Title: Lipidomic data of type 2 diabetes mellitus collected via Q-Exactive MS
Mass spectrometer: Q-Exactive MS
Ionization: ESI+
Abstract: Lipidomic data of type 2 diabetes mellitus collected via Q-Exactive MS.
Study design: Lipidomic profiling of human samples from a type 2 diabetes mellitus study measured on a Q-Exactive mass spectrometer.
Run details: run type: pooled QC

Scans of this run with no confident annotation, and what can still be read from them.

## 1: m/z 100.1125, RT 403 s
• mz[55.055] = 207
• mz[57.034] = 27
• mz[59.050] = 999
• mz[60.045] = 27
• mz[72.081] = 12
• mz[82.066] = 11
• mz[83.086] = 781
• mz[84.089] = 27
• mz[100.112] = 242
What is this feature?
Composition C6H14N+; not identified further.

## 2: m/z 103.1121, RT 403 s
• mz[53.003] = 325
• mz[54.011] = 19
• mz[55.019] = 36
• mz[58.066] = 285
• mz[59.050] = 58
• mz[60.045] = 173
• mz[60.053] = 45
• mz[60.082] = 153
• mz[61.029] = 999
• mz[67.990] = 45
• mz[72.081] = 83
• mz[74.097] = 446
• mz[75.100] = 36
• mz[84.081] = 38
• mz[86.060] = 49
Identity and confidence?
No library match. No confident formula. Small ions: 74.097 C4H12N+, 72.081 C4H10N+.

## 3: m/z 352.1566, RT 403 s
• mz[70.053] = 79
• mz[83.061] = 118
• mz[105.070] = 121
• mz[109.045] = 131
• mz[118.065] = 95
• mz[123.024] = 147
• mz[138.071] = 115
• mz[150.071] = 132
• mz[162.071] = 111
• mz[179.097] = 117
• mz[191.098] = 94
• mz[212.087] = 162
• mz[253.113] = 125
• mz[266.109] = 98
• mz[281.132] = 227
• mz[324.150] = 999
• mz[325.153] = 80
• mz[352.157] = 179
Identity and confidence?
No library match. No confident formula. Small ions: 118.065 C8H8N+, 105.070 C8H9+, 83.061 C4H7N2+.

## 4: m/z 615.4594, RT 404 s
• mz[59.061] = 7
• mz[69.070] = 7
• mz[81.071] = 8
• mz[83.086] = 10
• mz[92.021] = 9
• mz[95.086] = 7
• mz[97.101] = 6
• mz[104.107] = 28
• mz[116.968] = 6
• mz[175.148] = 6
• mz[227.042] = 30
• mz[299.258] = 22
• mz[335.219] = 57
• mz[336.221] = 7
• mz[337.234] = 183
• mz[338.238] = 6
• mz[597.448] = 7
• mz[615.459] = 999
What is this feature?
Ion formula probably C36H64NaO6+.

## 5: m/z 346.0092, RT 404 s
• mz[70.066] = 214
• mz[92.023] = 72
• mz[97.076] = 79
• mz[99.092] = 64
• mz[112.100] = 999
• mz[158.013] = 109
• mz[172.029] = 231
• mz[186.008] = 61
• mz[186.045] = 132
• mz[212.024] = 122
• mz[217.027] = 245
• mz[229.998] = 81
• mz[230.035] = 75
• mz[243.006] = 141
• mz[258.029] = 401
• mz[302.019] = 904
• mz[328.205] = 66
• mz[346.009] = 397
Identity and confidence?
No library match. No confident formula. Mass differences fit CO2 to 302.019. Small ions: 99.092 C5H11N2+, 97.076 C5H9N2+, 70.066 C4H8N+.

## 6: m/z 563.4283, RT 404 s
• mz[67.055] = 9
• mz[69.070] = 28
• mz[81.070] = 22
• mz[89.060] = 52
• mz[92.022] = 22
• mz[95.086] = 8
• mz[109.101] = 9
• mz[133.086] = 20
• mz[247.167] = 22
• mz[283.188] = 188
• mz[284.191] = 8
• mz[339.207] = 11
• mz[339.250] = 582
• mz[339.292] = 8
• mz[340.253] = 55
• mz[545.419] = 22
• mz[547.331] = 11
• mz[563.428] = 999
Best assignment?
Ion formula probably C32H60NaO6+.

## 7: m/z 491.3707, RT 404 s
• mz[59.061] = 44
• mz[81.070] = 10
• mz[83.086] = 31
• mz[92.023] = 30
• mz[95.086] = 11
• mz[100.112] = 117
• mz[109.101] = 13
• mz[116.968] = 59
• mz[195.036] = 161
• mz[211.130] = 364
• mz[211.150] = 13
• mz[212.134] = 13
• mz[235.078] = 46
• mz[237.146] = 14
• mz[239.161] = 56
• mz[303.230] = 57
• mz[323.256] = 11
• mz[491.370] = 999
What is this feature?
Ion formula probably C28H52NaO5+. Another ion of the same compound would help confirm this.

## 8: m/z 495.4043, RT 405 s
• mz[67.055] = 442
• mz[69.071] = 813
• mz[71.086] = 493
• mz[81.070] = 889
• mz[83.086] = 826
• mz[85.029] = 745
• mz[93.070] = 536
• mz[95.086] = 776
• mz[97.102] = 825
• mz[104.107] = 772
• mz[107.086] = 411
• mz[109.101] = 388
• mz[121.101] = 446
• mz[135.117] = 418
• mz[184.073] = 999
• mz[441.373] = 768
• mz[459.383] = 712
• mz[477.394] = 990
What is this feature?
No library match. No confident formula. Small ions: 135.117 C10H15+, 121.101 C9H13+, 109.101 C8H13+, 107.086 C8H11+, 104.107 C5H14NO+, 97.102 C7H13+, 95.086 C7H11+, 93.070 C7H9+, 85.029 C4H5O2+, 83.086 C6H11+, 81.070 C6H9+, 71.086 C5H11+, 69.071 C5H9+, 67.055 C5H7+.

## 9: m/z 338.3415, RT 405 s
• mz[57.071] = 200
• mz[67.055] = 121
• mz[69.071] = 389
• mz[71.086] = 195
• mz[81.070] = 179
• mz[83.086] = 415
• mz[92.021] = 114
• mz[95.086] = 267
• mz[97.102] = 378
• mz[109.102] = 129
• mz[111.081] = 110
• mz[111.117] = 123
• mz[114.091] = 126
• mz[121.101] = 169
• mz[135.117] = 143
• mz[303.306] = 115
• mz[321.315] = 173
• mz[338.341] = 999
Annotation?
A weak lead: FA 22:1 amide, C22H43NO, [M+H]+.
Fragment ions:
m/z 57.071 C4H9+
m/z 67.055 C5H7+
m/z 69.071 C5H9+
m/z 71.086 C5H11+
m/z 81.070 C6H9+
m/z 83.086 C6H11+
m/z 95.086 C7H11+
m/z 97.102 C7H13+
m/z 109.102 C8H13+
m/z 111.081 C7H11O+
m/z 111.117 C8H15+
m/z 114.091 C6H12NO+
m/z 121.101 C9H13+
m/z 135.117 C10H15+
m/z 303.306 C22H39+ (loss of H2O + NH3)
m/z 338.341 C22H44NO+ (precursor)

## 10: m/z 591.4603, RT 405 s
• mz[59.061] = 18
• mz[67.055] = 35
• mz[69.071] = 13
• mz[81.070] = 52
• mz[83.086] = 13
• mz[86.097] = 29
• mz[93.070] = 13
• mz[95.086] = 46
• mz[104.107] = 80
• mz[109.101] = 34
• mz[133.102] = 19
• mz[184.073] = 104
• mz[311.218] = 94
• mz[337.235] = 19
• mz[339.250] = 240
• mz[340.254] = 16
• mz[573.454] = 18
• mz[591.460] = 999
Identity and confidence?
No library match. No confident formula. Small ions: 133.102 C10H13+, 109.101 C8H13+, 104.107 C5H14NO+, 95.086 C7H11+, 93.070 C7H9+, 86.097 C5H12N+, 83.086 C6H11+, 81.070 C6H9+, 69.071 C5H9+.

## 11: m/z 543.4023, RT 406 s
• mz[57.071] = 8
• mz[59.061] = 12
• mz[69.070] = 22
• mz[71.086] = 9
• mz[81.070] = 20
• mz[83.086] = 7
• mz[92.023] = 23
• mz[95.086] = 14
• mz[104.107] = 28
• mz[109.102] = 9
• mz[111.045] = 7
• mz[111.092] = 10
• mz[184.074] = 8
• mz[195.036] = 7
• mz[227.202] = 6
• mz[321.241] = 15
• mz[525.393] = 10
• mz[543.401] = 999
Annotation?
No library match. No confident formula. Mass differences fit H2O to 525.393. Small ions: 111.092 C6H11N2+, 111.045 C6H7O2+, 109.102 C8H13+, 104.107 C5H14NO+, 95.086 C7H11+, 81.070 C6H9+, 69.070 C5H9+.

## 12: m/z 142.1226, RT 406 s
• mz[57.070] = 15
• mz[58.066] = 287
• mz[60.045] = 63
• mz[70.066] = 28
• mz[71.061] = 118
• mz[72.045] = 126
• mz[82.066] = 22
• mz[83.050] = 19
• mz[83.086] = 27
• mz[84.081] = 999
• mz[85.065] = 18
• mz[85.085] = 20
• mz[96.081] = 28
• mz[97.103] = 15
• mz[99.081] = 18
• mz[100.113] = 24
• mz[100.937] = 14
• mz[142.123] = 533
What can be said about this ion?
Ion C8H16NO+, likely [M+H]+ of C8H15NO; structure open.
Fragment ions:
m/z 58.066 C3H8N+ (loss of C5H8O)
m/z 60.045 C2H6NO+ (loss of C6H10)
m/z 72.045 C3H6NO+ (loss of C5H10)
m/z 84.081 C5H10N+ (loss of C3H6O)
m/z 142.123 C8H16NO+ (precursor)

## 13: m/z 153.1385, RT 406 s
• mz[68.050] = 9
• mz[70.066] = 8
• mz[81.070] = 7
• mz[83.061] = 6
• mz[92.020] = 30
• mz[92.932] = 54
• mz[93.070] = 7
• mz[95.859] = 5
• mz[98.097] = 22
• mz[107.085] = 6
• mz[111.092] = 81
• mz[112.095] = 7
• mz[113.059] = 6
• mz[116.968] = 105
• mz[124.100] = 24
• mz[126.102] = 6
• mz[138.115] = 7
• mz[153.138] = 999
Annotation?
Composition C9H17N2+; not identified further.

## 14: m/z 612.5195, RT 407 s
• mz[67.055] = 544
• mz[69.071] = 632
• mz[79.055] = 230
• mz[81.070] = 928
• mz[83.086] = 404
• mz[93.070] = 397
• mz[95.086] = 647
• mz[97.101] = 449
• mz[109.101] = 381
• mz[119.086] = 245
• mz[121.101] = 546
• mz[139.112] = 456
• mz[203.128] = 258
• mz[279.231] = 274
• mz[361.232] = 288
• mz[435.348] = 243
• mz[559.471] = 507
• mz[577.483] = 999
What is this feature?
Ion formula probably C36H70NO6+.
Fragment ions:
m/z 67.055 C5H7+
m/z 69.071 C5H9+
m/z 79.055 C6H7+
m/z 81.070 C6H9+
m/z 83.086 C6H11+
m/z 93.070 C7H9+
m/z 95.086 C7H11+
m/z 97.101 C7H13+
m/z 109.101 C8H13+
m/z 119.086 C9H11+
m/z 121.101 C9H13+
m/z 139.112 C9H15O+
m/z 203.128 C10H19O4+
m/z 577.483 C36H65O5+ (loss of H2O + NH3)

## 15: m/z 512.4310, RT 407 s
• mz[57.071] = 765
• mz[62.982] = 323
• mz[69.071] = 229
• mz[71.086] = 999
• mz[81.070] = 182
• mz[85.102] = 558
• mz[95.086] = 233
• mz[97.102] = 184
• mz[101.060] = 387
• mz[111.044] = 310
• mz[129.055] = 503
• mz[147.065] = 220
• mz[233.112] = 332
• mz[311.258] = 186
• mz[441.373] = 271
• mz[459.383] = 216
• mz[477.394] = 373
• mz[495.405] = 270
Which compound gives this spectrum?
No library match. No confident formula. Small ions: 129.055 C6H9O3+, 111.044 C6H7O2+, 101.060 C5H9O2+, 97.102 C7H13+, 95.086 C7H11+, 85.102 C6H13+, 81.070 C6H9+, 71.086 C5H11+, 69.071 C5H9+.

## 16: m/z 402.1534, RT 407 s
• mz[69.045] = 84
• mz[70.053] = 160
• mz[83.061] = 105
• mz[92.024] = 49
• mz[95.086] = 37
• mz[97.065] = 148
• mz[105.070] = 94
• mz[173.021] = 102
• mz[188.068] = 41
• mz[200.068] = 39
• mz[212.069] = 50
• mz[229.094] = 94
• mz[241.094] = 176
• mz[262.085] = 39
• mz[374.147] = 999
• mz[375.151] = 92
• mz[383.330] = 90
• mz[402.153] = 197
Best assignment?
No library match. Tentative formulas, best first: C15H22ClN9NaO+ (score 0.36, explains 90%). Small ions: 105.070 C8H9+, 97.065 C6H9O+, 83.061 C4H7N2+, 69.045 C3H5N2+.

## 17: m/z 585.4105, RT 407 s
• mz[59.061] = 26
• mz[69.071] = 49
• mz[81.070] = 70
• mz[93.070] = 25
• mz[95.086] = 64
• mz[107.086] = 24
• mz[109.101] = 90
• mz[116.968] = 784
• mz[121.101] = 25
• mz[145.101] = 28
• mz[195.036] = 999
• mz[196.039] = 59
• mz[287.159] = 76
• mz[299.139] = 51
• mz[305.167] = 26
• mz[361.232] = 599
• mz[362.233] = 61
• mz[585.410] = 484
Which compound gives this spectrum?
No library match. No confident formula. Small ions: 109.101 C8H13+, 95.086 C7H11+, 81.070 C6H9+.

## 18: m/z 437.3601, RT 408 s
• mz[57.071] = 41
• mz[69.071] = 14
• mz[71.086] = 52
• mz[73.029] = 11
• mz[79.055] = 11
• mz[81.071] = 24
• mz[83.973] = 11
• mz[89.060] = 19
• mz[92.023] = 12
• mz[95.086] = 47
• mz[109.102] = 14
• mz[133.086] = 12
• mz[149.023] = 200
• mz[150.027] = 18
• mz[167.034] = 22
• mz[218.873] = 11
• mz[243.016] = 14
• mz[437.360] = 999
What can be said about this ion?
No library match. No confident formula. Small ions: 133.086 C6H13O3+, 109.102 C8H13+, 95.086 C7H11+, 89.060 C4H9O2+, 79.055 C6H7+, 73.029 C3H5O2+, 71.086 C5H11+.

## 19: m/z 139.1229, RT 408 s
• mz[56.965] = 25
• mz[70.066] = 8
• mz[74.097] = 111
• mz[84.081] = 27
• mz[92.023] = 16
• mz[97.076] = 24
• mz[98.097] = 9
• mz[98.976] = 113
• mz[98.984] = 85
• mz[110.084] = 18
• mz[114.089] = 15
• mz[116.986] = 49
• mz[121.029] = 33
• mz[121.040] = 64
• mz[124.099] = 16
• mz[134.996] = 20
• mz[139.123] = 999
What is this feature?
Ion formula probably C8H15N2+. The call may need more than this one scan.

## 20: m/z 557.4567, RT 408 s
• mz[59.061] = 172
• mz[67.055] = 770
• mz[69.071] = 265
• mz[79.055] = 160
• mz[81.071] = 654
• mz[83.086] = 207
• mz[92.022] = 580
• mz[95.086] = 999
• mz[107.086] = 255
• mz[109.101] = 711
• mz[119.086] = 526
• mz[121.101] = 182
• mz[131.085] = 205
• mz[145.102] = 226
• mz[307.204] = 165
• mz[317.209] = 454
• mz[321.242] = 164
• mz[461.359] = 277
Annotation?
Ion formula probably C36H61O4+.
Fragment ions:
m/z 67.055 C5H7+
m/z 69.071 C5H9+
m/z 79.055 C6H7+
m/z 81.071 C6H9+
m/z 83.086 C6H11+
m/z 95.086 C7H11+
m/z 107.086 C8H11+
m/z 109.101 C8H13+
m/z 119.086 C9H11+
m/z 121.101 C9H13+
m/z 131.085 C10H11+
m/z 145.102 C11H13+
m/z 321.242 C20H33O3+

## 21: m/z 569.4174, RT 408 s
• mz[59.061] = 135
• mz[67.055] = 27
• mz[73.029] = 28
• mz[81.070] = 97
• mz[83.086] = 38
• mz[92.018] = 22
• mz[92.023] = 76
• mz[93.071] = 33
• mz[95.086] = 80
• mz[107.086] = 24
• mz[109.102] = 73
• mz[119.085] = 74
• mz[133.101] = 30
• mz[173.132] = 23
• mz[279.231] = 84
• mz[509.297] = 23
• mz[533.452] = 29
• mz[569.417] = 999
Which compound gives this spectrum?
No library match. No confident formula. Small ions: 109.102 C8H13+, 107.086 C8H11+, 95.086 C7H11+, 93.071 C7H9+, 83.086 C6H11+, 81.070 C6H9+, 73.029 C3H5O2+, 67.055 C5H7+.

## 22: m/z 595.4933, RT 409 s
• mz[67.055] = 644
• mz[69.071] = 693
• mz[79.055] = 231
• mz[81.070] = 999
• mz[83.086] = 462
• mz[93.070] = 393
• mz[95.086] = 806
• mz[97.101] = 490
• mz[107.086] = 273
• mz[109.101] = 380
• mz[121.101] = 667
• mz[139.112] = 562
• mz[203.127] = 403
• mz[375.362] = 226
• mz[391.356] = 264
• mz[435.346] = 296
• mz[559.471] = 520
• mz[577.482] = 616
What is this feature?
Ion C36H67O6+, likely [M+H]+ of C36H66O6; structure open.
Fragment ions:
m/z 67.055 C5H7+
m/z 69.071 C5H9+
m/z 79.055 C6H7+
m/z 81.070 C6H9+
m/z 83.086 C6H11+
m/z 93.070 C7H9+
m/z 95.086 C7H11+
m/z 97.101 C7H13+
m/z 107.086 C8H11+
m/z 109.101 C8H13+
m/z 121.101 C9H13+
m/z 139.112 C9H15O+
m/z 203.127 C10H19O4+
m/z 375.362 C26H47O+

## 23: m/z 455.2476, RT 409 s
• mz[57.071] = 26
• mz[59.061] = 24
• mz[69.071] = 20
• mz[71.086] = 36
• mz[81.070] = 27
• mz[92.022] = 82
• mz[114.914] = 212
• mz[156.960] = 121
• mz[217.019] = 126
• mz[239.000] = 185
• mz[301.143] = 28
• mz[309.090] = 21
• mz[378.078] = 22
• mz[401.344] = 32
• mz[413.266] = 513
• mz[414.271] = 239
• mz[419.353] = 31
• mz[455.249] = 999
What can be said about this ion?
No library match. No confident formula. Small ions: 81.070 C6H9+, 71.086 C5H11+.

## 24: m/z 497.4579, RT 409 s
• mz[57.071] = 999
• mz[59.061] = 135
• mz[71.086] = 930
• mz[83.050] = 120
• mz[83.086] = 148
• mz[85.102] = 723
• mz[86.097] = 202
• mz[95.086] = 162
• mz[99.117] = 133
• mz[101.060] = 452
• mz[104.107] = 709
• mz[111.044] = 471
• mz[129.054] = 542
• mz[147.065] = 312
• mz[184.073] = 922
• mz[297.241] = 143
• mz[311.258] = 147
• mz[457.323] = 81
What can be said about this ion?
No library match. No confident formula. Small ions: 129.054 C6H9O3+, 111.044 C6H7O2+, 104.107 C5H14NO+, 101.060 C5H9O2+, 99.117 C7H15+, 95.086 C7H11+, 86.097 C5H12N+, 85.102 C6H13+, 83.086 C6H11+, 83.050 C5H7O+, 71.086 C5H11+.

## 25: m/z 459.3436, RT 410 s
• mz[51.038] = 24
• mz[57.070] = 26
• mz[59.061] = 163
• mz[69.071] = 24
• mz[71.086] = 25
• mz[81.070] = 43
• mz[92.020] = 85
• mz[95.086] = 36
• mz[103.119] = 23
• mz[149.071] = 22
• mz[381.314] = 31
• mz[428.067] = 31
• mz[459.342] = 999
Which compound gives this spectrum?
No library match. No confident formula. Small ions: 95.086 C7H11+, 81.070 C6H9+, 71.086 C5H11+, 69.071 C5H9+, 57.070 C4H9+.
